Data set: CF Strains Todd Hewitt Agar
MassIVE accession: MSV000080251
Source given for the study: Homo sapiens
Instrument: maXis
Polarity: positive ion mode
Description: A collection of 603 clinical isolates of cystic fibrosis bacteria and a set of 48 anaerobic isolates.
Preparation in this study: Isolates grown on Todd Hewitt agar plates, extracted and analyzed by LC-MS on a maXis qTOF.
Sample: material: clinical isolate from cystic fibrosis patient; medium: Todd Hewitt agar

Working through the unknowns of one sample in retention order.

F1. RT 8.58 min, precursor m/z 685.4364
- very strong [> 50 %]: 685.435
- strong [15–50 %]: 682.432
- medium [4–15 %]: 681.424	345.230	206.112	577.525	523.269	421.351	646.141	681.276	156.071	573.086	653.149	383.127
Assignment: The ion is C42H63NaO4P+. Another ion of the same compound would help confirm this.

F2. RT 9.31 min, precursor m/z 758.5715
- very strong [> 50 %]: 184.075 [C12H10NO+]
- strong [15–50 %]: 755.528
- medium [4–15 %]: 293.110	758.566 [C42H81NO8P+ precursor]	93.102	400.296	259.993	619.916	693.421	425.196	185.079	550.509	757.038	573.481 [C37H65O4+]
Assignment: Probably PC 34:2, C42H80NO8P, as [M+H]+. Confidence 0.75.

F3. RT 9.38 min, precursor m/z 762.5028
- very strong [> 50 %]: 184.074
- strong [15–50 %]: 762.501 [C43H73NO8P+ precursor]
- medium [4–15 %]: 480.232	191.126 [C9H19O4+]	580.404	760.572	284.817	396.269 [C29H34N+]	265.258	301.223	508.334 [C25H51NO7P+]	651.433 [C37H64O7P+]	632.155	104.106 [C5H14NO+]
Assignment: Best ion formula, uncertain: C43H73NO8P+. A better scan would help confirm this. Confidence 0.68.

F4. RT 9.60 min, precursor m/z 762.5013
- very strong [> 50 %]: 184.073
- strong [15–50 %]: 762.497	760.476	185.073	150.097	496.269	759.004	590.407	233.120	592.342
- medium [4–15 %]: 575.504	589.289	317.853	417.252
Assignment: Best ion formula, uncertain: C43H73NO8P+. A better scan would help confirm this.

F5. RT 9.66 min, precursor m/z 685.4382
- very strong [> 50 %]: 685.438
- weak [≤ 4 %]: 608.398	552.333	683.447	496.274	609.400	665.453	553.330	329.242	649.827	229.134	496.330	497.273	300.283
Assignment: The ion is C42H63NaO4P+. Another ion of the same compound would help confirm this.

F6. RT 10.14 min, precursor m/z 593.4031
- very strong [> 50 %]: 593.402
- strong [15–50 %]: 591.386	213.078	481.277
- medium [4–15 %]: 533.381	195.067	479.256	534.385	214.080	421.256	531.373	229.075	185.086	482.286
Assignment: C32H58NaO8+; most likely C32H58O8 as [M+Na]+. No structure assigned.

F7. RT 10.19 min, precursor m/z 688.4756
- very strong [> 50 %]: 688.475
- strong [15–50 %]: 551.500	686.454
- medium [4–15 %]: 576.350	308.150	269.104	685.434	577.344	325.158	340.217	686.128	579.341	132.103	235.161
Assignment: Unknown.

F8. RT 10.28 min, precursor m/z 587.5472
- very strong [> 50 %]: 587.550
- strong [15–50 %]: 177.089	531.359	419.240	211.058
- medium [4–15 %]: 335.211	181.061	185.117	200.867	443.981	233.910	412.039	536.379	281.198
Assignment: Best ion formula, uncertain: C36H72N2NaO2+. Another ion of the same compound would help confirm this. Much of the strong signal is not assigned to this ion.

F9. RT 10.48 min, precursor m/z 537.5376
- very strong [> 50 %]: 282.278 [C18H36NO+]
- strong [15–50 %]: 299.306 [C18H39N2O+]	283.285
- medium [4–15 %]: 281.295 [C18H37N2+]	371.162	497.285	110.103	301.179	134.020	192.040	155.067	270.966	370.276	267.203
Assignment: Best ion formula, uncertain: C34H69N2O2+. A better scan would help confirm this. Confidence 0.84.
Chance of each structure for C34H68N2O2 [M+H]+: N-[2-(hexadecanoylamino)ethyl]hexadecanamide, CCCCCCCCCCCCCCCC(=O)NCCNC(=O)CCCCCCCCCCCCCCC: 15% | 2-hexyl-N-[2-(2-hexyldecanoylamino)ethyl]decanamide, CCCCCCCCC(CCCCCC)C(=O)NCCNC(=O)C(CCCCCC)CCCCCCCC: 3% | not listed: 82%

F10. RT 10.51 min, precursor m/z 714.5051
- very strong [> 50 %]: 577.518
- strong [15–50 %]: 120.966	573.479	578.531	95.088	551.504	164.009	575.500 [C35H68NaO4+]	714.500 [C37H74NNaO8P+ precursor]	113.096 [C7H13O+]	181.048	135.116 [C10H15+]	118.086 [C5H12NO2+]
- medium [4–15 %]: 247.236
Assignment: Best ion formula, uncertain: C37H74NNaO8P+. Confidence 0.55.

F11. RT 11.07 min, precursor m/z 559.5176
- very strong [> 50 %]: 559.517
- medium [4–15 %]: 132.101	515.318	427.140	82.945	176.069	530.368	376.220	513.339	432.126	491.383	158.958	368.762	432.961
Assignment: Best ion formula, uncertain: C34H68N2NaO2+. Another ion of the same compound would help confirm this.

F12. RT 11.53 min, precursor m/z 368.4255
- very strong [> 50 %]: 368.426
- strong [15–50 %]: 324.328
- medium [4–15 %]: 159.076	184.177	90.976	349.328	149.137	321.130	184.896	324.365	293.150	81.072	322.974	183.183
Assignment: Best ion formula, uncertain: C25H54N+. A better scan would help confirm this.

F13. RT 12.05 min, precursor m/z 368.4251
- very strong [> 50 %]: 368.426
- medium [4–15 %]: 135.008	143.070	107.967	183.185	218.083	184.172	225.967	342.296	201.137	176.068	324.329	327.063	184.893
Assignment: Best ion formula, uncertain: C25H54N+. A better scan would help confirm this.

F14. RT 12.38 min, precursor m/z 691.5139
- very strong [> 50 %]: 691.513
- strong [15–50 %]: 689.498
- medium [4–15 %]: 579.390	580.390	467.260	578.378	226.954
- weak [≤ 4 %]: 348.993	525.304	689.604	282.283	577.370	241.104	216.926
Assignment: Best ion formula, uncertain: C39H72NaO8+. Another ion of the same compound would help confirm this.

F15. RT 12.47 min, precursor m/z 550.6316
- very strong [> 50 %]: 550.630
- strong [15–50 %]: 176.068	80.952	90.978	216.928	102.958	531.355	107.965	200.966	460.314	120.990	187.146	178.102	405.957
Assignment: Best ion formula, uncertain: C38H80N+. A better scan would help confirm this. Much of the strong signal is not assigned to this ion.

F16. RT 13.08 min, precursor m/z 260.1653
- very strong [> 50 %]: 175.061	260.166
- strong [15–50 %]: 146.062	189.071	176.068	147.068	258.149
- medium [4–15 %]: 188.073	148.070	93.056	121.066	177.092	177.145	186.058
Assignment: C16H22NO2+; most likely C16H21NO2 as [M+H]+. No structure assigned.
